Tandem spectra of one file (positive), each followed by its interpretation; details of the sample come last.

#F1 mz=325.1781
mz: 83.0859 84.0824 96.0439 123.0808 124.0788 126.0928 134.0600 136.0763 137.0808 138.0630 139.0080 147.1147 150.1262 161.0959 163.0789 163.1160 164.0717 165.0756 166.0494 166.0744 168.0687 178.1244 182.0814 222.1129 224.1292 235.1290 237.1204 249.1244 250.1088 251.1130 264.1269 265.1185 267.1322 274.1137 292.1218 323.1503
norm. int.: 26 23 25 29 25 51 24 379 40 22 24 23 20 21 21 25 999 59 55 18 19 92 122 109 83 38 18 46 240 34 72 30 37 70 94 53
ion: - - - - - - - [C8H10NO+ loss of C8H15NO4] - - - - - - - - [C9H10NO2+ loss of C7H15NO3] - [C8H8NO3+ loss of C8H17NO2] - - - [C9H12NO3+ loss of C7H13NO2] [C12H16NO3+ loss of C4H9NO2] [C12H18NO3+ loss of C4H7NO2] - - [C13H17N2O3+ loss of C3H8O2] - - - - - - - -
Annotation: Tentative composition C16H25N2O5+. This spectrum alone may not be enough to confirm it. Estimated probability 0.60. It comes off at 3.7 min.

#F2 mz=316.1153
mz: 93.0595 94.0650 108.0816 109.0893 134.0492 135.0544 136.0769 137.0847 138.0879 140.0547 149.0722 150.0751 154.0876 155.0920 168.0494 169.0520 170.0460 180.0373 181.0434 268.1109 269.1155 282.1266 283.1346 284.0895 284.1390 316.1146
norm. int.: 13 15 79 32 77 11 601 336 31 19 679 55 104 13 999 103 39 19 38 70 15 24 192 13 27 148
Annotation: Tentative composition C16H18N3O2S+. It comes off at 3.7 min.

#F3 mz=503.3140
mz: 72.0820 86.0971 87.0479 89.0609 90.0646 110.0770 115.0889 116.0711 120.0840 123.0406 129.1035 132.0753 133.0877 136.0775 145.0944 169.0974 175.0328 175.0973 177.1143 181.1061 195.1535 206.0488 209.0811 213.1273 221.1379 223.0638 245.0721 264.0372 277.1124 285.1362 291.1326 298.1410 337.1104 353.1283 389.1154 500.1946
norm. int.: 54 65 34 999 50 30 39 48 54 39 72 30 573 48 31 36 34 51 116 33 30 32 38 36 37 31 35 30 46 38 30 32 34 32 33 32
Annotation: Tentative formulas, best first: C25H47N2O6S+ (score 0.13, explains 88%). Small ions: 89.0609 C4H9O2+, 86.0971 C5H12N+, 72.0820 C4H10N+. Possible markers: 89.0609 (polyethylene glycol unit). It comes off at 3.7 min.

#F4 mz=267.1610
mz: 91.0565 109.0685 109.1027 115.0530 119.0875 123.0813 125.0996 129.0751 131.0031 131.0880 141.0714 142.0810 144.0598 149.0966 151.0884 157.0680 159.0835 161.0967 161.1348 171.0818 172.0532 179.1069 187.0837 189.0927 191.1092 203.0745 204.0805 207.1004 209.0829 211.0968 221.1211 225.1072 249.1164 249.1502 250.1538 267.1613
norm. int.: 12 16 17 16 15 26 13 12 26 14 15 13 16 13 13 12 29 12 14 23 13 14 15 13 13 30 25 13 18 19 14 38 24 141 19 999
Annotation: Tentative formulas, best first: C15H23O4+ (score 0.66, explains 34%). Assuming C15H23O4+: assigned ions: 249.1502 C15H21O3+, 211.0968 C11H15O4+, 207.1004 C12H15O3+, 179.1069 C11H15O2+, 161.0967 C11H13O+, 149.0966 C10H13O+, 115.0530 C9H7+. Neutral losses: H2O to 249.1502, C4H8 to 211.0968. It comes off at 3.8 min.

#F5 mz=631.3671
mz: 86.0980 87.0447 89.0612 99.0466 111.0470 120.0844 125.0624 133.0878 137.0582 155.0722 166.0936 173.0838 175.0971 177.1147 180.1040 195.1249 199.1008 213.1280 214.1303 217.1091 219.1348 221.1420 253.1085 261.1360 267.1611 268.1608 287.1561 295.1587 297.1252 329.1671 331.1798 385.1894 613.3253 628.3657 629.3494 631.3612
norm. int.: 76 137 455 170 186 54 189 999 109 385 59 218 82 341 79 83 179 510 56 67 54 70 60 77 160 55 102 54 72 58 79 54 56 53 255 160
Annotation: Small ions: 87.0447 C4H7O2+. It comes off at 3.9 min.

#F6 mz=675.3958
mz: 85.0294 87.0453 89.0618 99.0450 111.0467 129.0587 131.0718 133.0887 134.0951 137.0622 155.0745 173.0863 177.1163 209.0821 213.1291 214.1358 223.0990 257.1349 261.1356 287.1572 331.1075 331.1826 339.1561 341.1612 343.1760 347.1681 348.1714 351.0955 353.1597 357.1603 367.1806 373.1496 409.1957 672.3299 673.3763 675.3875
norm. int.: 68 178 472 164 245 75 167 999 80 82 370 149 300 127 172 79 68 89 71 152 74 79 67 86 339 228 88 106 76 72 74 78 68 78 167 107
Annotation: Small ions: 99.0450 C5H7O2+, 87.0453 C4H7O2+, 85.0294 C4H5O2+. It comes off at 4.0 min.

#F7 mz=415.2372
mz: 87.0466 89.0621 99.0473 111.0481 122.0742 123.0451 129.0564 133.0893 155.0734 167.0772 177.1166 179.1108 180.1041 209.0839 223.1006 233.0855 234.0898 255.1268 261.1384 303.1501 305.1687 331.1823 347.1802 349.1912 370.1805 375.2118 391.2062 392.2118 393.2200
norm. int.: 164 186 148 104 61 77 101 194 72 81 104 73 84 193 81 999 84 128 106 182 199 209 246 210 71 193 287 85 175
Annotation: Tentative composition C22H31N4O4+. This spectrum alone may not be enough to confirm it. Some main peaks are unassigned, so the spectrum may be mixed. It comes off at 4.2 min.

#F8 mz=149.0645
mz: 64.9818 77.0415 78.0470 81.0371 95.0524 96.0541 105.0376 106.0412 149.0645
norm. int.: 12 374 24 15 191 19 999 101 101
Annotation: Tentative formulas, best first: C6H13O2S+ (score 0.19, explains 61%). It comes off at 4.2 min.

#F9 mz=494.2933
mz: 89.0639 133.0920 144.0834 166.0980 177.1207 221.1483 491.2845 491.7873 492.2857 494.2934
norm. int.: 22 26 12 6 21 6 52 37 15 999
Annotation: Tentative composition C27H44NO5S+. This scan alone may not settle the call. It comes off at 4.4 min.

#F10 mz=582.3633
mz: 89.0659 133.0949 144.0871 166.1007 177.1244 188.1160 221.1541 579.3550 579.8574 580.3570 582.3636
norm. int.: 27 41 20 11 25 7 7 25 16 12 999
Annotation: Tentative composition C31H52NO9+. This scan alone may not settle the call. It comes off at 4.6 min.

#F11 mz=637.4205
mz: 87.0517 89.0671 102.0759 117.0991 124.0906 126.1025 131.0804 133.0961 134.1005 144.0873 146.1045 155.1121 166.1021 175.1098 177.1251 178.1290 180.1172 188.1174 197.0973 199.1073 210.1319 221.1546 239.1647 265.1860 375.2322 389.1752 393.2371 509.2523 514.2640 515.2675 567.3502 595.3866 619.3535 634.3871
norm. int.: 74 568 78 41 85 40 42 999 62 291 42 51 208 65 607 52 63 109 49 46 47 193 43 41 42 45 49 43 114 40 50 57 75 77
ion: - - - - - - [C5H11N2O2+] [C5H13N2O2+] - - - - - - - - - - [C14H13O+] - [C8H20NO5+] [C14H21O2+] [C14H23O3+] [C13H26N2NaO2+] - - - - - - - - - -
Annotation: Tentative composition C36H58N2NaO6+. This ion alone may not settle the call. Estimated probability 0.70. It comes off at 4.7 min.

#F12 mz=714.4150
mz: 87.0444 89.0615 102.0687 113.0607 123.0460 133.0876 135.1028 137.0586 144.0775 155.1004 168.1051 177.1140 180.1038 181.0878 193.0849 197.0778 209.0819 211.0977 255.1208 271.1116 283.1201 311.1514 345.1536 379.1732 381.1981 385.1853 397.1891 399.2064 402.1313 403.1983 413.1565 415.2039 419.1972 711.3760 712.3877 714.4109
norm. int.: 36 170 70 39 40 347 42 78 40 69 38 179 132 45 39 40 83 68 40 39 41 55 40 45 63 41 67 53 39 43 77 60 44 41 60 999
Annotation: Small ions: 113.0607 C6H9O2+, 87.0444 C4H7O2+. It comes off at 4.8 min.

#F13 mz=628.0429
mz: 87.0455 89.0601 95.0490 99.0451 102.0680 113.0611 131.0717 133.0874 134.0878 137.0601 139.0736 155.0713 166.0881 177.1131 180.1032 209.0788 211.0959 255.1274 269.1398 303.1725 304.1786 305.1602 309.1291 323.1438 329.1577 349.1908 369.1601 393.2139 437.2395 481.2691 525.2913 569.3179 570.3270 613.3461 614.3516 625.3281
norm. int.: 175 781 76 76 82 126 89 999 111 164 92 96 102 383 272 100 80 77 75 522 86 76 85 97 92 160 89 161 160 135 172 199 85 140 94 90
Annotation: Small ions: 99.0451 C5H7O2+, 89.0601 C4H9O2+. Possible markers: 89.0601 (polyethylene glycol unit). It comes off at 4.8 min.

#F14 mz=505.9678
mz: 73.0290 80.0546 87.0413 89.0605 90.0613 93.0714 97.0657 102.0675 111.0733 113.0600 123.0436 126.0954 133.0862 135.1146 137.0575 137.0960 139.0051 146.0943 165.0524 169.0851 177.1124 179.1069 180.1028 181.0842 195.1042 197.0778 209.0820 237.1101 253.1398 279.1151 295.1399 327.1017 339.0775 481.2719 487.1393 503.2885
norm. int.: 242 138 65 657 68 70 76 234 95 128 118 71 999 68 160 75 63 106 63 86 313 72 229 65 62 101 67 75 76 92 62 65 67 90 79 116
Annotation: Small ions: 89.0605 C4H9O2+, 73.0290 C3H5O2+. Possible markers: 89.0605 (polyethylene glycol unit). It comes off at 4.8 min.

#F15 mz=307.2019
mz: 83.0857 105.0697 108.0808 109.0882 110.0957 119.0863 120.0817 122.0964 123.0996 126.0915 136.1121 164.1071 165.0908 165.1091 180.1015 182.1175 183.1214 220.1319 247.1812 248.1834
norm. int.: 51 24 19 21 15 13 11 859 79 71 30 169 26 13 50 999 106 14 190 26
ion: [C6H11+] - - - - - - [C8H12N+ loss of C9H15NO3] - [C7H12NO+ loss of C10H15NO2] - [C10H14NO+ loss of C7H13NO2] - - [C10H14NO2+ loss of C7H13NO] [C10H16NO2+ loss of C7H11NO] - - [C15H23N2O+ loss of C2H4O2] -
Annotation: Tentative composition C17H27N2O3+. Estimated probability 0.51. It comes off at 4.9 min.

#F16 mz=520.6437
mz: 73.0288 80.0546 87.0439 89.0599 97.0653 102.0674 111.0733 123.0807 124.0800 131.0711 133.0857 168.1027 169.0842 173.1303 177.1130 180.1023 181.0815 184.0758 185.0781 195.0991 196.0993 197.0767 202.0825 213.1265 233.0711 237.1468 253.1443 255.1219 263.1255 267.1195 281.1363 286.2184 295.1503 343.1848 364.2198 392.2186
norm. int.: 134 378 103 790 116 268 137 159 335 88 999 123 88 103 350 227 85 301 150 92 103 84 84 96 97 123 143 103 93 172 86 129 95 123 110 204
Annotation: Small ions: 89.0599 C4H9O2+, 87.0439 C4H7O2+, 73.0288 C3H5O2+. Possible markers: 89.0599 (polyethylene glycol unit). It comes off at 4.9 min.

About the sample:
Species: Homo sapiens
MS platform: maXis
Method: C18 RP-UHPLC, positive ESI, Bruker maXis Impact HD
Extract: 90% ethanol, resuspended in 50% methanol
Material: feces (swab extract)
Data set: feeding study
Keywords: human, fecal, swab wash test
MassIVE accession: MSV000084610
